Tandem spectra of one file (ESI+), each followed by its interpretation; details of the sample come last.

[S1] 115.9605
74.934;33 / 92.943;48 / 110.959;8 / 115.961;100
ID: Likely inorganic or metal-containing ion. tR 6.6 min.

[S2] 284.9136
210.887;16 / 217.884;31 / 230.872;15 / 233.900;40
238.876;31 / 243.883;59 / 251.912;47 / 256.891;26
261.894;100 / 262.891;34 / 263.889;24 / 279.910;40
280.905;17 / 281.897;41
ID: Likely inorganic or metal-containing ion. A better scan would help confirm this. tR 6.8 min.

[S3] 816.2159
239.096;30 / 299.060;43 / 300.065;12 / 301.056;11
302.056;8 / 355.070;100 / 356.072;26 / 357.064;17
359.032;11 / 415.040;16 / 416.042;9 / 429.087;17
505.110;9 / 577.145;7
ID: Likely siloxane background ion. tR 6.8 min.

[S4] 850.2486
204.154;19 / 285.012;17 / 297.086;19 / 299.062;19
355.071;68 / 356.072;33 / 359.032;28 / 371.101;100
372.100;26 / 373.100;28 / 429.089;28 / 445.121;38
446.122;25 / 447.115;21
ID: Likely siloxane background ion. A better scan would help confirm this. tR 6.8 min.

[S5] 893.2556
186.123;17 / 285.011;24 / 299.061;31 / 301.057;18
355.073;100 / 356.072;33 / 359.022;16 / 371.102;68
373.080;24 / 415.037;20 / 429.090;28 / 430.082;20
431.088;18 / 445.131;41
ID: Likely siloxane background ion. A better scan would help confirm this. tR 6.8 min.

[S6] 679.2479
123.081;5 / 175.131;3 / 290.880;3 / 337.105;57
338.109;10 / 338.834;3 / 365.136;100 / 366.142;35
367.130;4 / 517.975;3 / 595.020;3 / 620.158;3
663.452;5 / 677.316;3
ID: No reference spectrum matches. Candidate ion formulas, none certain: C29H43O18+, score 0.16; C33H40N2NaO12+, score 0.12. tR 6.9 min.

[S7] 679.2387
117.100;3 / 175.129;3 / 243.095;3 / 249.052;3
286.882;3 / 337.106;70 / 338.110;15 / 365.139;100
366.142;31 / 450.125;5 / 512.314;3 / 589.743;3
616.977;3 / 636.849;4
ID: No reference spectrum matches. Formula: undetermined. tR 6.9 min.

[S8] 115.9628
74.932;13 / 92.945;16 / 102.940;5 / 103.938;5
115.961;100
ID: Likely inorganic or metal-containing ion. A better scan would help confirm this. tR 7.0 min.

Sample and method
Species: Homo sapiens
Mass spectrometer: maXis
Study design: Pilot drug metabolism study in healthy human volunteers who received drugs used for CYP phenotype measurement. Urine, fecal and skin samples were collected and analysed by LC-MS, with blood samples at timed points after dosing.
Clinical group: healthy
Material: feces
Study: DrugMetabolism
Accession: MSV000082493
